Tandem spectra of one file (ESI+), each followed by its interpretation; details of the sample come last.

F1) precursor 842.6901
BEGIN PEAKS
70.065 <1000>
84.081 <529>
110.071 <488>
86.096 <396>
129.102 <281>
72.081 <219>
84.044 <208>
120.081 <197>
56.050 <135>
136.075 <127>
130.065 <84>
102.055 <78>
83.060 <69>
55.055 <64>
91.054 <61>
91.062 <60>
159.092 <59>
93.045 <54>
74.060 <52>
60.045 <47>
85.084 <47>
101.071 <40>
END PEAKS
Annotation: Small ions: 159.092 C10H11N2+, 130.065 C9H8N+, 129.102 C6H13N2O+, 120.081 C8H10N+, 110.071 C5H8N3+, 102.055 C4H8NO2+, 93.045 C5H5N2+, 91.054 C7H7+, 86.096 C5H12N+, 84.081 C5H10N+, 84.044 C4H6NO+, 83.060 C4H7N2+, 74.060 C3H8NO+, 72.081 C4H10N+, 70.065 C4H8N+, 56.050 C3H6N+, 55.055 C4H7+. Possible markers: 120.081 (phenylalanine immonium), 110.071 (histidine immonium), 86.096 (leucine or isoleucine immonium). No confident formula. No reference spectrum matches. tR 291 s.

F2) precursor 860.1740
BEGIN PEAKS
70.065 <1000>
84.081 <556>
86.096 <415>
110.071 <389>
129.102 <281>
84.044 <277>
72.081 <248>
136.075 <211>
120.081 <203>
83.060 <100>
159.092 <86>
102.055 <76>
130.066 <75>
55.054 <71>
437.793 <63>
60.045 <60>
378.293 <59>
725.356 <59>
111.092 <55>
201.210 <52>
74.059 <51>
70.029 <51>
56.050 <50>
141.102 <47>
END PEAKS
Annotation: Small ions: 159.092 C10H11N2+, 130.066 C9H8N+, 129.102 C6H13N2O+, 120.081 C8H10N+, 111.092 C6H11N2+, 102.055 C4H8NO2+, 86.096 C5H12N+, 84.081 C5H10N+, 84.044 C4H6NO+, 83.060 C4H7N2+, 74.059 C3H8NO+, 72.081 C4H10N+, 70.065 C4H8N+, 70.029 C3H4NO+, 60.045 C2H6NO+, 55.054 C4H7+. Possible markers: 120.081 (phenylalanine immonium), 86.096 (leucine or isoleucine immonium), 84.081 (lysine or pipecolate immonium). No confident formula. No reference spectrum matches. tR 292 s.

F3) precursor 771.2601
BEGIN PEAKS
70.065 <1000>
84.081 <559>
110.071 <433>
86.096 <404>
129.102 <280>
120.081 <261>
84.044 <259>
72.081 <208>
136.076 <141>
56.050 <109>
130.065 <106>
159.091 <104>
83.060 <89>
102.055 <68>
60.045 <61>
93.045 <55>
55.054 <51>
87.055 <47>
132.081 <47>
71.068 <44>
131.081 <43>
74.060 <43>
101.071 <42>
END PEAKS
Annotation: Small ions: 159.091 C10H11N2+, 136.076 C8H10NO+, 130.065 C9H8N+, 129.102 C6H13N2O+, 120.081 C8H10N+, 110.071 C5H8N3+, 102.055 C4H8NO2+, 93.045 C5H5N2+, 86.096 C5H12N+, 84.081 C5H10N+, 84.044 C4H6NO+, 83.060 C4H7N2+, 72.081 C4H10N+, 70.065 C4H8N+, 60.045 C2H6NO+, 56.050 C3H6N+, 55.054 C4H7+. Possible markers: 120.081 (phenylalanine immonium), 110.071 (histidine immonium), 86.096 (leucine or isoleucine immonium). No confident formula. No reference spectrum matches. tR 292 s.

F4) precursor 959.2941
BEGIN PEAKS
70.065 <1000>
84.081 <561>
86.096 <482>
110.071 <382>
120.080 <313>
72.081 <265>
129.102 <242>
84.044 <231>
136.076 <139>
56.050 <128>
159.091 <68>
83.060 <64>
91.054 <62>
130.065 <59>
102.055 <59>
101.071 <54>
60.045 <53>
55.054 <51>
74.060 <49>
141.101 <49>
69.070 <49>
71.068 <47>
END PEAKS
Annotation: Small ions: 159.091 C10H11N2+, 136.076 C8H10NO+, 130.065 C9H8N+, 129.102 C6H13N2O+, 120.080 C8H10N+, 110.071 C5H8N3+, 102.055 C4H8NO2+, 101.071 C4H9N2O+, 91.054 C7H7+, 86.096 C5H12N+, 84.081 C5H10N+, 84.044 C4H6NO+, 83.060 C4H7N2+, 72.081 C4H10N+, 70.065 C4H8N+, 60.045 C2H6NO+, 56.050 C3H6N+, 55.054 C4H7+. Possible markers: 120.080 (phenylalanine immonium), 110.071 (histidine immonium), 86.096 (leucine or isoleucine immonium). No confident formula. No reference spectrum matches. tR 293 s.

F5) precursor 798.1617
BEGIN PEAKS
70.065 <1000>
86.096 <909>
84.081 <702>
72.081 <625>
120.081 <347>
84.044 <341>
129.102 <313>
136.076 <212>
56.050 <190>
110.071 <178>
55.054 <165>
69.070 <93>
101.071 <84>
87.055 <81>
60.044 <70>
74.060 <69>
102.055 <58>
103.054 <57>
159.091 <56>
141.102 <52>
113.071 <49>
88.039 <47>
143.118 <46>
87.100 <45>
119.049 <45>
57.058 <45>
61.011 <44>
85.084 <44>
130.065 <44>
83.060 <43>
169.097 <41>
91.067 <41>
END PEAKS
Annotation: Small ions: 159.091 C10H11N2+, 141.102 C7H13N2O+, 136.076 C8H10NO+, 129.102 C6H13N2O+, 120.081 C8H10N+, 110.071 C5H8N3+, 103.054 C8H7+, 102.055 C4H8NO2+, 101.071 C4H9N2O+, 87.055 C3H7N2O+, 86.096 C5H12N+, 84.081 C5H10N+, 84.044 C4H6NO+, 74.060 C3H8NO+, 72.081 C4H10N+, 70.065 C4H8N+, 69.070 C5H9+, 60.044 C2H6NO+, 56.050 C3H6N+, 55.054 C4H7+. Possible markers: 136.076 (tyrosine immonium), 120.081 (phenylalanine immonium), 110.071 (histidine immonium). No confident formula. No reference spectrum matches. tR 294 s.

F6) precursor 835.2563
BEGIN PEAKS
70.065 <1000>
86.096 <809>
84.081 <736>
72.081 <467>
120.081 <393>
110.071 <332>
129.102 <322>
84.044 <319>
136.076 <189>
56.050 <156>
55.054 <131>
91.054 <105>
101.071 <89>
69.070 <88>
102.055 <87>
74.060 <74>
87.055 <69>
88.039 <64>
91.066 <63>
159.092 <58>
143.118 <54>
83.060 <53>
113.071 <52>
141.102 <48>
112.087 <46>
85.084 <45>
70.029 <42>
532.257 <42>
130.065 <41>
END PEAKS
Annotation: Small ions: 159.092 C10H11N2+, 143.118 C7H15N2O+, 136.076 C8H10NO+, 129.102 C6H13N2O+, 120.081 C8H10N+, 113.071 C5H9N2O+, 110.071 C5H8N3+, 102.055 C4H8NO2+, 101.071 C4H9N2O+, 91.054 C7H7+, 88.039 C3H6NO2+, 87.055 C3H7N2O+, 86.096 C5H12N+, 84.081 C5H10N+, 84.044 C4H6NO+, 83.060 C4H7N2+, 74.060 C3H8NO+, 72.081 C4H10N+, 70.065 C4H8N+, 69.070 C5H9+, 56.050 C3H6N+, 55.054 C4H7+. Possible markers: 136.076 (tyrosine immonium), 120.081 (phenylalanine immonium), 110.071 (histidine immonium). No confident formula. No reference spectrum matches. tR 294 s.

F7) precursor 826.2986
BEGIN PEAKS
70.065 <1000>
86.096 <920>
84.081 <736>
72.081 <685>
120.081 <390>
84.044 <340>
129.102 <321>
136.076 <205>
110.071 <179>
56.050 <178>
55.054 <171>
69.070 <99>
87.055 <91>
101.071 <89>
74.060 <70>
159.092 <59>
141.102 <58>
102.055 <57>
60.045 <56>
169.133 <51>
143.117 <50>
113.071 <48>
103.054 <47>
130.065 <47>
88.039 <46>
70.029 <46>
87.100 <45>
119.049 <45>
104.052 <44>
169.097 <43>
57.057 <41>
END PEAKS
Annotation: Small ions: 169.133 C9H17N2O+, 159.092 C10H11N2+, 141.102 C7H13N2O+, 136.076 C8H10NO+, 129.102 C6H13N2O+, 120.081 C8H10N+, 110.071 C5H8N3+, 102.055 C4H8NO2+, 101.071 C4H9N2O+, 87.055 C3H7N2O+, 86.096 C5H12N+, 84.081 C5H10N+, 84.044 C4H6NO+, 74.060 C3H8NO+, 72.081 C4H10N+, 70.065 C4H8N+, 69.070 C5H9+, 60.045 C2H6NO+, 56.050 C3H6N+, 55.054 C4H7+. Possible markers: 136.076 (tyrosine immonium), 120.081 (phenylalanine immonium), 110.071 (histidine immonium). No confident formula. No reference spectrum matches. tR 294 s.

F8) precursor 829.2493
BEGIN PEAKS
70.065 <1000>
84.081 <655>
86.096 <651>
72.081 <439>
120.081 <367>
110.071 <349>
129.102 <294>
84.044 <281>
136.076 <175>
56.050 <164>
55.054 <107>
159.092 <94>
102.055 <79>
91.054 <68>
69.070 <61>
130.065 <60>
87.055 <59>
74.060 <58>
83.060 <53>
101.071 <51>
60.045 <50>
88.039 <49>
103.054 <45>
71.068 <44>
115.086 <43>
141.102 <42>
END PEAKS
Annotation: Small ions: 159.092 C10H11N2+, 136.076 C8H10NO+, 130.065 C9H8N+, 129.102 C6H13N2O+, 120.081 C8H10N+, 110.071 C5H8N3+, 102.055 C4H8NO2+, 101.071 C4H9N2O+, 91.054 C7H7+, 87.055 C3H7N2O+, 86.096 C5H12N+, 84.081 C5H10N+, 84.044 C4H6NO+, 83.060 C4H7N2+, 74.060 C3H8NO+, 72.081 C4H10N+, 70.065 C4H8N+, 69.070 C5H9+, 56.050 C3H6N+, 55.054 C4H7+. Possible markers: 136.076 (tyrosine immonium), 120.081 (phenylalanine immonium), 110.071 (histidine immonium). No confident formula. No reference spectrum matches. tR 294 s.

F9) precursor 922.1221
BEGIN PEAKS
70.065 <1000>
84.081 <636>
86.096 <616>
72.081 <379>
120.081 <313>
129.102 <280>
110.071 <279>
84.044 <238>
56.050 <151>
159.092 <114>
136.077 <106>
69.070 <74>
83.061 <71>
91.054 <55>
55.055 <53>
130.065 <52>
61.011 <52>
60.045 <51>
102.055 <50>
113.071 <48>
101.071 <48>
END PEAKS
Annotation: Small ions: 159.092 C10H11N2+, 130.065 C9H8N+, 129.102 C6H13N2O+, 120.081 C8H10N+, 110.071 C5H8N3+, 102.055 C4H8NO2+, 91.054 C7H7+, 86.096 C5H12N+, 84.081 C5H10N+, 84.044 C4H6NO+, 83.061 C4H7N2+, 72.081 C4H10N+, 70.065 C4H8N+, 69.070 C5H9+, 60.045 C2H6NO+, 56.050 C3H6N+, 55.055 C4H7+. Possible markers: 120.081 (phenylalanine immonium), 110.071 (histidine immonium), 86.096 (leucine or isoleucine immonium). No confident formula. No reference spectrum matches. tR 295 s.

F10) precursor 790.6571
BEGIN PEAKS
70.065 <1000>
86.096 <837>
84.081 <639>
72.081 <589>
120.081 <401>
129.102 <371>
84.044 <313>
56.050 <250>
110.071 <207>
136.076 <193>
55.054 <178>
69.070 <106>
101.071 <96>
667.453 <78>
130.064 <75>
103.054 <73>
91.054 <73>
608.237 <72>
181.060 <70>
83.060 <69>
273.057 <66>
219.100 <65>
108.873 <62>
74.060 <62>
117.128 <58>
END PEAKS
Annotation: Small ions: 136.076 C8H10NO+, 130.064 C9H8N+, 129.102 C6H13N2O+, 120.081 C8H10N+, 110.071 C5H8N3+, 103.054 C8H7+, 101.071 C4H9N2O+, 91.054 C7H7+, 86.096 C5H12N+, 84.081 C5H10N+, 84.044 C4H6NO+, 83.060 C4H7N2+, 74.060 C3H8NO+, 72.081 C4H10N+, 70.065 C4H8N+, 69.070 C5H9+, 56.050 C3H6N+, 55.054 C4H7+. Possible markers: 136.076 (tyrosine immonium), 120.081 (phenylalanine immonium), 110.071 (histidine immonium). No confident formula. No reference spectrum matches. tR 296 s.

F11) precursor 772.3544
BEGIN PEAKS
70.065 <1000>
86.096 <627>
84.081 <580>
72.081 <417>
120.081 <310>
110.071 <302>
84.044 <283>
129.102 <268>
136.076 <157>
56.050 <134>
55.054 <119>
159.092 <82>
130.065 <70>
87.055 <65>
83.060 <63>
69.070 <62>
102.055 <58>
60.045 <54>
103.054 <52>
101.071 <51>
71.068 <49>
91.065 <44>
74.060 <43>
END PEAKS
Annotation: Small ions: 159.092 C10H11N2+, 136.076 C8H10NO+, 130.065 C9H8N+, 129.102 C6H13N2O+, 120.081 C8H10N+, 103.054 C8H7+, 102.055 C4H8NO2+, 101.071 C4H9N2O+, 87.055 C3H7N2O+, 86.096 C5H12N+, 84.081 C5H10N+, 84.044 C4H6NO+, 83.060 C4H7N2+, 72.081 C4H10N+, 70.065 C4H8N+, 69.070 C5H9+, 60.045 C2H6NO+, 56.050 C3H6N+, 55.054 C4H7+. Possible markers: 136.076 (tyrosine immonium), 120.081 (phenylalanine immonium), 86.096 (leucine or isoleucine immonium). No confident formula. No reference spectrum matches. tR 296 s.

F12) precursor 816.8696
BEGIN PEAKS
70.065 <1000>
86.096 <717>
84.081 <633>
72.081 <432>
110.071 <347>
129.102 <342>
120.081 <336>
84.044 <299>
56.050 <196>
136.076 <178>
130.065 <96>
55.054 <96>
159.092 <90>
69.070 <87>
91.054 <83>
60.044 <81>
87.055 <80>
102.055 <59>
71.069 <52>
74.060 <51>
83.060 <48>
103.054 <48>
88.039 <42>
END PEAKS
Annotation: Small ions: 159.092 C10H11N2+, 136.076 C8H10NO+, 130.065 C9H8N+, 129.102 C6H13N2O+, 120.081 C8H10N+, 110.071 C5H8N3+, 102.055 C4H8NO2+, 91.054 C7H7+, 87.055 C3H7N2O+, 86.096 C5H12N+, 84.081 C5H10N+, 84.044 C4H6NO+, 74.060 C3H8NO+, 72.081 C4H10N+, 70.065 C4H8N+, 69.070 C5H9+, 60.044 C2H6NO+, 56.050 C3H6N+, 55.054 C4H7+. Possible markers: 136.076 (tyrosine immonium), 120.081 (phenylalanine immonium), 110.071 (histidine immonium). No confident formula. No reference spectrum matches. tR 297 s.

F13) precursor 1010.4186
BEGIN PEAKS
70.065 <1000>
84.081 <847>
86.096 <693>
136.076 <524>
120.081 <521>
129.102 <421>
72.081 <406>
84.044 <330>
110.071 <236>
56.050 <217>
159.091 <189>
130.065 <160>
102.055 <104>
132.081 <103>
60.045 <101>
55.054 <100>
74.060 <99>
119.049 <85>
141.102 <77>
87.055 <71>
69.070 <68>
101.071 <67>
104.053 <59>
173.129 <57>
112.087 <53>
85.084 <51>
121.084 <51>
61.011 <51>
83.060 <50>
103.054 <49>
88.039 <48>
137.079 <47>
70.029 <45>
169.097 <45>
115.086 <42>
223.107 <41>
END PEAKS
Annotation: Small ions: 173.129 C8H17N2O2+, 159.091 C10H11N2+, 141.102 C7H13N2O+, 136.076 C8H10NO+, 132.081 C9H10N+, 130.065 C9H8N+, 129.102 C6H13N2O+, 120.081 C8H10N+, 112.087 C5H10N3+, 110.071 C5H8N3+, 102.055 C4H8NO2+, 101.071 C4H9N2O+, 87.055 C3H7N2O+, 86.096 C5H12N+, 84.081 C5H10N+, 84.044 C4H6NO+, 74.060 C3H8NO+, 72.081 C4H10N+, 70.065 C4H8N+, 69.070 C5H9+, 60.045 C2H6NO+, 56.050 C3H6N+, 55.054 C4H7+. Possible markers: 159.091 (tryptophan immonium), 136.076 (tyrosine immonium), 130.065 (indole methylene). No confident formula. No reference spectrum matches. tR 297 s.

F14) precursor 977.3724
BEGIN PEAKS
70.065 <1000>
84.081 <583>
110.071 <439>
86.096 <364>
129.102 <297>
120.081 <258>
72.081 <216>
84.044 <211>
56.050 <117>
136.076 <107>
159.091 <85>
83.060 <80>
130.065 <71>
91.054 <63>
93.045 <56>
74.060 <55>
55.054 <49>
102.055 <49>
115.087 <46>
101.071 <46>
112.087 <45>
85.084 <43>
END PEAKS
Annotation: Small ions: 159.091 C10H11N2+, 136.076 C8H10NO+, 130.065 C9H8N+, 129.102 C6H13N2O+, 120.081 C8H10N+, 93.045 C5H5N2+, 91.054 C7H7+, 86.096 C5H12N+, 84.081 C5H10N+, 84.044 C4H6NO+, 83.060 C4H7N2+, 74.060 C3H8NO+, 72.081 C4H10N+, 70.065 C4H8N+, 56.050 C3H6N+. Possible markers: 120.081 (phenylalanine immonium), 86.096 (leucine or isoleucine immonium), 84.081 (lysine or pipecolate immonium). No confident formula. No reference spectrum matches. tR 297 s.

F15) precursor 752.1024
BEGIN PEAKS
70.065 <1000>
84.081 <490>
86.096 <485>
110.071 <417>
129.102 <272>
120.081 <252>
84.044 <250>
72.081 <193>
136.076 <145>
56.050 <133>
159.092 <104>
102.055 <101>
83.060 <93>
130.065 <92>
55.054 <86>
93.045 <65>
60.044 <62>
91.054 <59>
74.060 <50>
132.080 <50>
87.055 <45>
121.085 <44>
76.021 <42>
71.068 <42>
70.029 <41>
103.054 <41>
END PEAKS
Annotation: Small ions: 159.092 C10H11N2+, 136.076 C8H10NO+, 130.065 C9H8N+, 129.102 C6H13N2O+, 120.081 C8H10N+, 110.071 C5H8N3+, 102.055 C4H8NO2+, 93.045 C5H5N2+, 91.054 C7H7+, 86.096 C5H12N+, 84.081 C5H10N+, 84.044 C4H6NO+, 83.060 C4H7N2+, 74.060 C3H8NO+, 72.081 C4H10N+, 70.065 C4H8N+, 60.044 C2H6NO+, 56.050 C3H6N+, 55.054 C4H7+. Possible markers: 120.081 (phenylalanine immonium), 110.071 (histidine immonium), 86.096 (leucine or isoleucine immonium). No confident formula. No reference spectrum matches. tR 298 s.

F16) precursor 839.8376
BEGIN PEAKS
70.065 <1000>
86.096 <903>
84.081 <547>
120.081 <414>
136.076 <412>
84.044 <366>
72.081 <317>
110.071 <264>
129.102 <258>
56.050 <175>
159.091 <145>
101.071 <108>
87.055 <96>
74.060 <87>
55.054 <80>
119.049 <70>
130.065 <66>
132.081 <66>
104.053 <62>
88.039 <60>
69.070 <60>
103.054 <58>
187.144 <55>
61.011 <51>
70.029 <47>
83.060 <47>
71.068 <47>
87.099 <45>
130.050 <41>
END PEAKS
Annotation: Small ions: 159.091 C10H11N2+, 136.076 C8H10NO+, 132.081 C9H10N+, 130.065 C9H8N+, 129.102 C6H13N2O+, 120.081 C8H10N+, 110.071 C5H8N3+, 103.054 C8H7+, 101.071 C4H9N2O+, 88.039 C3H6NO2+, 87.055 C3H7N2O+, 86.096 C5H12N+, 84.081 C5H10N+, 84.044 C4H6NO+, 74.060 C3H8NO+, 72.081 C4H10N+, 70.065 C4H8N+, 69.070 C5H9+, 56.050 C3H6N+, 55.054 C4H7+. Possible markers: 136.076 (tyrosine immonium), 120.081 (phenylalanine immonium), 110.071 (histidine immonium). No confident formula. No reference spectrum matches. tR 300 s.

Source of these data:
Organism: Mus musculus
Mass spectrometer: Q Exactive
Run details: extract: 70% methanol; genotype: Baat knockout; material: liver
Data set: BAAT knockout mouse metabolome
